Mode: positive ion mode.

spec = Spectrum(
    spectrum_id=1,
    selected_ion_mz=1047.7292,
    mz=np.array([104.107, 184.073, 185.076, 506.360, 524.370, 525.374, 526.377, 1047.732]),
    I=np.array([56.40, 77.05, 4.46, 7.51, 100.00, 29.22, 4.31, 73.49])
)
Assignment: Ion formula C52H109N2O14P2+; adduct and structure open. (p = 0.99). Eluted at 14.1 min.
Annotated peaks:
  104.107 = C5H14NO+
  506.360 = C26H53NO6P+
  1047.732 = precursor

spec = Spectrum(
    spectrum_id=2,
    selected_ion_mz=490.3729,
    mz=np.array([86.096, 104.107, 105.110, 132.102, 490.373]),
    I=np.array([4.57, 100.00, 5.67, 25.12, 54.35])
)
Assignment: Likely LDGCC 16:0, CCCCCCCCCCCCCCCC(=O)OCC(O)COC(OCC[N+](C)(C)C)C(=O)[O-] or a close isomer (C26H51NO7, [M+H]+). (p = 0.84). Eluted at 14.1 min.
Candidates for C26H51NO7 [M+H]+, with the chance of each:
  84% LDGCC 16:0, CCCCCCCCCCCCCCCC(=O)OCC(O)COC(OCC[N+](C)(C)C)C(=O)[O-]
  16% something else
Annotated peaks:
  86.096 = C5H12N+
  104.107 = C5H14NO+
  132.102 = C6H14NO2+
  490.373 = precursor

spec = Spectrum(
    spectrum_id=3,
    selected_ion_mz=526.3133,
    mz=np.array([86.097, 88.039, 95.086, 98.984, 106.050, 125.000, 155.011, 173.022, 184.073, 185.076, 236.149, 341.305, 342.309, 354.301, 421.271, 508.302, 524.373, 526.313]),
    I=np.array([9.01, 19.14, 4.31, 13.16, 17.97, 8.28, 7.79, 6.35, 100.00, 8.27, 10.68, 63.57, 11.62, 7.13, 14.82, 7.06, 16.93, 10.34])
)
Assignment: A weak lead: LPS 18:0, C24H48NO9P, [M+H]+. (p = 0.59). Eluted at 13.7 min.
Annotated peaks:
  86.097 = C5H12N+
  88.039 = C3H6NO2+
  95.086 = C7H11+
  98.984 = H4O4P+
  106.050 = C3H8NO3+
  125.000 = C2H6O4P+
  155.011 = C3H8O5P+
  173.022 = C3H10O6P+
  236.149 = C10H22NO5+
  341.305 = C21H41O3+
  354.301 = C21H40NO3+
  421.271 = C21H42O6P+
  508.302 = C24H47NO8P+ loss of H2O
  526.313 = precursor

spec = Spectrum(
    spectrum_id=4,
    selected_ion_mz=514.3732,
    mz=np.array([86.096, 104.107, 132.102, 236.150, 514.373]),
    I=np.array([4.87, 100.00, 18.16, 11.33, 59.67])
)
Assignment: Tentatively LDGCC 18:2, CCCCCC=CCC=CCCCCCCCC(=O)OCC(O)COC(OCC[N+](C)(C)C)C(=O)[O-] or a related isomer (C28H51NO7, [M+H]+). Likely class: Fatty Acyls. (p = 0.53). Eluted at 13.6 min.
Candidates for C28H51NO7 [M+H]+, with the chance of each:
  53% LDGCC 18:2, CCCCCC=CCC=CCCCCCCCC(=O)OCC(O)COC(OCC[N+](C)(C)C)C(=O)[O-]
  47% something else
Annotated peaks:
  86.096 = C5H12N+
  104.107 = C5H14NO+
  132.102 = C6H14NO2+
  236.150 = C10H22NO5+
  514.373 = precursor

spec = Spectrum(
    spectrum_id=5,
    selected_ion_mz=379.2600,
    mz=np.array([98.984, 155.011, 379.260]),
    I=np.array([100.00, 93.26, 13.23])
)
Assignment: C19H40O5P+; most likely C19H39O5P as [M+H]+. No structure assigned. (p = 0.81). Eluted at 14.3 min.
Candidates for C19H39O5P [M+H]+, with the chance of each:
  12% 2-dioctoxyphosphorylpropanoic acid, CCCCCCCCOP(=O)(OCCCCCCCC)C(C)C(=O)O
  9% CCCCCCCCCCCCCCCCOCC1COP(=O)(O)O1
  7% 2-hexyldecyl oxiran-2-ylmethyl hydrogen phosphate, CCCCCCCCC(CCCCCC)COP(=O)(O)OCC1CO1
  6% hexadecyl oxiran-2-ylmethyl hydrogen phosphate, CCCCCCCCCCCCCCCCOP(=O)(O)OCC1CO1
  4% dodecyl 2-diethoxyphosphorylpropanoate, CCCCCCCCCCCCOC(=O)C(C)P(=O)(OCC)OCC
  62% something else
Annotated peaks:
  98.984 = H4O4P+
  155.011 = C3H8O5P+
  379.260 = precursor

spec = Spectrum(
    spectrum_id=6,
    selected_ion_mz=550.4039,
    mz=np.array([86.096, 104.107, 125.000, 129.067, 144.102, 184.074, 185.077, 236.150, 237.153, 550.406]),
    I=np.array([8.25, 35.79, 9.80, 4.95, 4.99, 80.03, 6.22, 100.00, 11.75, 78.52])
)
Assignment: By mass alone: 104.107 C5H14NO+, 86.096 C5H12N+. Eluted at 14.3 min.

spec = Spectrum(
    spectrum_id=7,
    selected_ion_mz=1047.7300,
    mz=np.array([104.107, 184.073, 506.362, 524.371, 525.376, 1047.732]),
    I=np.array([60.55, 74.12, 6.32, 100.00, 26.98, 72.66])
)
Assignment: Ion formula C52H109N2O14P2+; adduct and structure open. (p = 0.99). Eluted at 14.2 min.
Annotated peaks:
  104.107 = C5H14NO+
  1047.732 = precursor

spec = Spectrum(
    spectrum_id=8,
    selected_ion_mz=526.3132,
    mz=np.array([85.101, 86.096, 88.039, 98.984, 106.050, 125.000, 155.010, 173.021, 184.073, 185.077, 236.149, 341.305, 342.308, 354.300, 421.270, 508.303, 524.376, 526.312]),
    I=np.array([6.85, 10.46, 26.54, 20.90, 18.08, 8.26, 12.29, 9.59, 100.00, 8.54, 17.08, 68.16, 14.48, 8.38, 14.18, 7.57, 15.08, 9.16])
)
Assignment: A weak lead: LPS 18:0, C24H48NO9P, [M+H]+. (p = 0.59). Eluted at 13.7 min.
Annotated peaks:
  85.101 = C6H13+
  86.096 = C5H12N+
  88.039 = C3H6NO2+
  98.984 = H4O4P+
  106.050 = C3H8NO3+
  125.000 = C2H6O4P+
  155.010 = C3H8O5P+
  173.021 = C3H10O6P+
  236.149 = C10H22NO5+
  341.305 = C21H41O3+
  354.300 = C21H40NO3+
  421.270 = C21H42O6P+
  508.303 = C24H47NO8P+ loss of H2O
  526.312 = precursor

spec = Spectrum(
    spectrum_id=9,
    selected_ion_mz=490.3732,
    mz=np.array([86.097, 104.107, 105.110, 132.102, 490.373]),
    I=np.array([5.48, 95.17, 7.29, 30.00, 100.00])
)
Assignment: Likely LDGCC 16:0, CCCCCCCCCCCCCCCC(=O)OCC(O)COC(OCC[N+](C)(C)C)C(=O)[O-] or a close isomer (C26H51NO7, [M+H]+). (p = 0.84). Eluted at 13.8 min.
Candidates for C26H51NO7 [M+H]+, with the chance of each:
  84% LDGCC 16:0, CCCCCCCCCCCCCCCC(=O)OCC(O)COC(OCC[N+](C)(C)C)C(=O)[O-]
  16% something else
Annotated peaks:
  86.097 = C5H12N+
  104.107 = C5H14NO+
  132.102 = C6H14NO2+
  490.373 = precursor

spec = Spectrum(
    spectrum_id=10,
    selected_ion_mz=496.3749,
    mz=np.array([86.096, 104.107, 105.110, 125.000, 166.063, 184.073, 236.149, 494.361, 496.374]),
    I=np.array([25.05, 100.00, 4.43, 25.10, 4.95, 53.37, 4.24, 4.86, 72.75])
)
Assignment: Likely the lipid LPC O-17:0 (C25H54NO6P, [M+H]+). (p = 0.79). Eluted at 13.7 min.
Annotated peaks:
  86.096 = C5H12N+
  104.107 = C5H14NO+
  125.000 = C2H6O4P+
  166.063 = C5H13NO3P+
  496.374 = precursor

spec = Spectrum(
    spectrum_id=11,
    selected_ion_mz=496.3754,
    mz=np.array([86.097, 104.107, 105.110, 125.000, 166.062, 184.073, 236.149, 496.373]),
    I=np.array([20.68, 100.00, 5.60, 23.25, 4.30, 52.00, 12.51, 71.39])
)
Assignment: Candidate ion formulas, none certain: C25H55NO6P+ (93% of fragment height). Top candidate: [M+H]+ of C25H54NO6P. If C25H55NO6P+: peaks explained: 166.062 C5H13NO3P+, 125.000 C2H6O4P+, 104.107 C5H14NO+, 86.097 C5H12N+. Eluted at 14.0 min.

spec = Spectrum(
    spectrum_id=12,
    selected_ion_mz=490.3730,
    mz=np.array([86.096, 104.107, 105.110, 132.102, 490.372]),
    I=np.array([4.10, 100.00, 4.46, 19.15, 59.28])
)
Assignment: Likely LDGCC 16:0, CCCCCCCCCCCCCCCC(=O)OCC(O)COC(OCC[N+](C)(C)C)C(=O)[O-] or a close isomer (C26H51NO7, [M+H]+). (p = 0.84). Eluted at 14.4 min.
Candidates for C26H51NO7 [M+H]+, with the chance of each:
  84% LDGCC 16:0, CCCCCCCCCCCCCCCC(=O)OCC(O)COC(OCC[N+](C)(C)C)C(=O)[O-]
  16% something else
Annotated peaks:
  86.096 = C5H12N+
  104.107 = C5H14NO+
  132.102 = C6H14NO2+
  490.372 = precursor

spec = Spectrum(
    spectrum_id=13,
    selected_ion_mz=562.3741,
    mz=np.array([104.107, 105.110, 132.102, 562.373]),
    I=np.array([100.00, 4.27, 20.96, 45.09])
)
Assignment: Tentatively LDGCC 22:6, CCC=CCC=CCC=CCC=CCC=CCC=CCCC(=O)OCC(O)COC(OCC[N+](C)(C)C)C(=O)[O-] or a related isomer (C32H51NO7, [M+H]+). Likely class: Glycerolipids. (p = 0.67). Eluted at 13.6 min.
Candidates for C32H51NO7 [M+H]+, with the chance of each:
  67% LDGCC 22:6, CCC=CCC=CCC=CCC=CCC=CCC=CCCC(=O)OCC(O)COC(OCC[N+](C)(C)C)C(=O)[O-]
  3% CCC=CCC=CCC=CCC=CCC=CCC=CCCC(=O)OC(CO)COC(OCC[N+](C)(C)C)C(=O)[O-] (in silico)
  30% something else
Annotated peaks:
  104.107 = C5H14NO+
  132.102 = C6H14NO2+
  562.373 = precursor

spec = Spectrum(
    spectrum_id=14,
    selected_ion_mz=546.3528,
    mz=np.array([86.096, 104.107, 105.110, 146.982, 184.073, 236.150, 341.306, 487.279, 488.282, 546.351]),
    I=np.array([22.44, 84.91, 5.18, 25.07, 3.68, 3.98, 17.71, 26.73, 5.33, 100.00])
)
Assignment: C26H54NNaO7P+; most likely C26H54NO7P as [M+Na]+. No structure assigned. (p = 0.97). Eluted at 14.2 min.
Annotated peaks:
  86.096 = C5H12N+
  104.107 = C5H14NO+
  146.982 = C2H5NaO4P+
  341.306 = C21H41O3+
  487.279 = C23H45NaO7P+ loss of C3H9N
  546.351 = precursor

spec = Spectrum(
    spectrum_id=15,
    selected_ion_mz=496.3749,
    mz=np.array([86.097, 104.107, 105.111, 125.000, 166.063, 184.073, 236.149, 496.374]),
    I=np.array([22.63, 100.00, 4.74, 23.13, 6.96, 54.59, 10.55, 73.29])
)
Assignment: Likely the lipid LPC O-17:0 (C25H54NO6P, [M+H]+). (p = 0.79). Eluted at 13.9 min.
Annotated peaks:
  86.097 = C5H12N+
  104.107 = C5H14NO+
  125.000 = C2H6O4P+
  166.063 = C5H13NO3P+
  496.374 = precursor

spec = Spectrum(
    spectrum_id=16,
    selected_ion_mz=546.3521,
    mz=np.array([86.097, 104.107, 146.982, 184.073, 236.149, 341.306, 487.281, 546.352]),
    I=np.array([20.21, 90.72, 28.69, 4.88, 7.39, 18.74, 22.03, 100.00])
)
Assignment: C26H54NNaO7P+; most likely C26H54NO7P as [M+Na]+. No structure assigned. (p = 0.96). Eluted at 14.2 min.
Annotated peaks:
  86.097 = C5H12N+
  104.107 = C5H14NO+
  146.982 = C2H5NaO4P+
  341.306 = C21H41O3+
  487.281 = C23H45NaO7P+ loss of C3H9N
  546.352 = precursor

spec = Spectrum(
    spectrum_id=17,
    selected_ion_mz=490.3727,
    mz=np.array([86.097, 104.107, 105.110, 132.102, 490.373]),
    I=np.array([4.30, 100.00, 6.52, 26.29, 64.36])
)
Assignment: Likely LDGCC 16:0, CCCCCCCCCCCCCCCC(=O)OCC(O)COC(OCC[N+](C)(C)C)C(=O)[O-] or a close isomer (C26H51NO7, [M+H]+). (p = 0.84). Eluted at 14.0 min.
Candidates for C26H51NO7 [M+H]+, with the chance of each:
  84% LDGCC 16:0, CCCCCCCCCCCCCCCC(=O)OCC(O)COC(OCC[N+](C)(C)C)C(=O)[O-]
  16% something else
Annotated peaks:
  86.097 = C5H12N+
  104.107 = C5H14NO+
  132.102 = C6H14NO2+
  490.373 = precursor

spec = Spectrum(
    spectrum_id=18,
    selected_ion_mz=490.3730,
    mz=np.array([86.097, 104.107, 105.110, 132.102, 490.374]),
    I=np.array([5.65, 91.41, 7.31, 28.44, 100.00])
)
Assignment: Likely LDGCC 16:0, CCCCCCCCCCCCCCCC(=O)OCC(O)COC(OCC[N+](C)(C)C)C(=O)[O-] or a close isomer (C26H51NO7, [M+H]+). (p = 0.84). Eluted at 13.8 min.
Candidates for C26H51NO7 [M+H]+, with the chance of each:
  84% LDGCC 16:0, CCCCCCCCCCCCCCCC(=O)OCC(O)COC(OCC[N+](C)(C)C)C(=O)[O-]
  16% something else
Annotated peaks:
  86.097 = C5H12N+
  104.107 = C5H14NO+
  132.102 = C6H14NO2+
  490.374 = precursor

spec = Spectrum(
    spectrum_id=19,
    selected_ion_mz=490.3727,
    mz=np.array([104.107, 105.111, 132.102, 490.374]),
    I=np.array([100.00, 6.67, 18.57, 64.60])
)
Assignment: Likely LDGCC 16:0, CCCCCCCCCCCCCCCC(=O)OCC(O)COC(OCC[N+](C)(C)C)C(=O)[O-] or a close isomer (C26H51NO7, [M+H]+). (p = 0.84). Eluted at 14.3 min.
Candidates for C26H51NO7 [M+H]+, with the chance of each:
  84% LDGCC 16:0, CCCCCCCCCCCCCCCC(=O)OCC(O)COC(OCC[N+](C)(C)C)C(=O)[O-]
  16% something else
Annotated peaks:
  104.107 = C5H14NO+
  132.102 = C6H14NO2+
  490.374 = precursor

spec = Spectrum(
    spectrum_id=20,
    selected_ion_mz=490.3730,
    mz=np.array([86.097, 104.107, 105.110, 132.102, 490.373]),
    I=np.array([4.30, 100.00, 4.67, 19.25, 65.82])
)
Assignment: Likely LDGCC 16:0, CCCCCCCCCCCCCCCC(=O)OCC(O)COC(OCC[N+](C)(C)C)C(=O)[O-] or a close isomer (C26H51NO7, [M+H]+). (p = 0.84). Eluted at 14.3 min.
Candidates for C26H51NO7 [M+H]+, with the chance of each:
  84% LDGCC 16:0, CCCCCCCCCCCCCCCC(=O)OCC(O)COC(OCC[N+](C)(C)C)C(=O)[O-]
  16% something else
Annotated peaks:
  86.097 = C5H12N+
  104.107 = C5H14NO+
  132.102 = C6H14NO2+
  490.373 = precursor

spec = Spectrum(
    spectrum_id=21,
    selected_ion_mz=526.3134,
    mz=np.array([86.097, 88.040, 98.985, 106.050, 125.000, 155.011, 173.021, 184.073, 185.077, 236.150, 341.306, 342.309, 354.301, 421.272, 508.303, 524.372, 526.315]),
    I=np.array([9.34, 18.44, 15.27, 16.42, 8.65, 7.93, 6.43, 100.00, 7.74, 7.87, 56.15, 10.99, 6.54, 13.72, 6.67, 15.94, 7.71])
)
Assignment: A weak lead: LPS 18:0, C24H48NO9P, [M+H]+. (p = 0.59). Eluted at 13.8 min.
Annotated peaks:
  86.097 = C5H12N+
  88.040 = C3H6NO2+
  98.985 = H4O4P+
  106.050 = C3H8NO3+
  125.000 = C2H6O4P+
  155.011 = C3H8O5P+
  173.021 = C3H10O6P+
  236.150 = C10H22NO5+
  341.306 = C21H41O3+
  354.301 = C21H40NO3+
  421.272 = C21H42O6P+
  508.303 = C24H47NO8P+ loss of H2O
  526.315 = precursor

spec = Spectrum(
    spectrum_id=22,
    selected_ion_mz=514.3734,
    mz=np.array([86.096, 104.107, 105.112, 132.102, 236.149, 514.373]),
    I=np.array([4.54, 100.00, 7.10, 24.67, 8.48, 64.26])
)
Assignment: Tentatively LDGCC 18:2, CCCCCC=CCC=CCCCCCCCC(=O)OCC(O)COC(OCC[N+](C)(C)C)C(=O)[O-] or a related isomer (C28H51NO7, [M+H]+). (p = 0.53). Eluted at 13.6 min.
Candidates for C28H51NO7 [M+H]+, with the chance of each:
  53% LDGCC 18:2, CCCCCC=CCC=CCCCCCCCC(=O)OCC(O)COC(OCC[N+](C)(C)C)C(=O)[O-]
  47% something else
Annotated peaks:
  86.096 = C5H12N+
  104.107 = C5H14NO+
  132.102 = C6H14NO2+
  236.149 = C10H22NO5+
  514.373 = precursor

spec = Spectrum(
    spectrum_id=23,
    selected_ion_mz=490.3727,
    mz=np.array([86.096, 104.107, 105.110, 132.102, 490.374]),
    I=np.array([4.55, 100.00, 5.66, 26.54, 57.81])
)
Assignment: Likely LDGCC 16:0, CCCCCCCCCCCCCCCC(=O)OCC(O)COC(OCC[N+](C)(C)C)C(=O)[O-] or a close isomer (C26H51NO7, [M+H]+). (p = 0.84). Eluted at 14.1 min.
Candidates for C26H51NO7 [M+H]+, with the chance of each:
  84% LDGCC 16:0, CCCCCCCCCCCCCCCC(=O)OCC(O)COC(OCC[N+](C)(C)C)C(=O)[O-]
  16% something else
Annotated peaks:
  86.096 = C5H12N+
  104.107 = C5H14NO+
  132.102 = C6H14NO2+
  490.374 = precursor

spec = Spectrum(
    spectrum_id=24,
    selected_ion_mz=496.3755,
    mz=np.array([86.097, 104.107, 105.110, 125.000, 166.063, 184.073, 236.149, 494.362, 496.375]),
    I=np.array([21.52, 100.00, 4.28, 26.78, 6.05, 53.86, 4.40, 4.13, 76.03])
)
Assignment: Likely the lipid LPC O-17:0 (C25H54NO6P, [M+H]+). (p = 0.79). Eluted at 13.7 min.
Annotated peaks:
  86.097 = C5H12N+
  104.107 = C5H14NO+
  125.000 = C2H6O4P+
  166.063 = C5H13NO3P+
  496.375 = precursor

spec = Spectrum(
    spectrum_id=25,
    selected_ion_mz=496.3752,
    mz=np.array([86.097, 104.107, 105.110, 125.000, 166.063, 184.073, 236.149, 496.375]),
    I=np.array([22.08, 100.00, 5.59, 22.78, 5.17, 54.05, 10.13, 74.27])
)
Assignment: Likely the lipid LPC O-17:0 (C25H54NO6P, [M+H]+). (p = 0.79). Eluted at 13.9 min.
Annotated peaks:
  86.097 = C5H12N+
  104.107 = C5H14NO+
  125.000 = C2H6O4P+
  166.063 = C5H13NO3P+
  496.375 = precursor

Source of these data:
Organism or sample type: Orbicella faveolata
Instrument: impact II
Preparation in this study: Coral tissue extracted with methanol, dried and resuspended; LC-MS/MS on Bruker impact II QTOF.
Health: SCTLD present
Time: Winter
Setting: Sand
Material: coral tissue extract
Title: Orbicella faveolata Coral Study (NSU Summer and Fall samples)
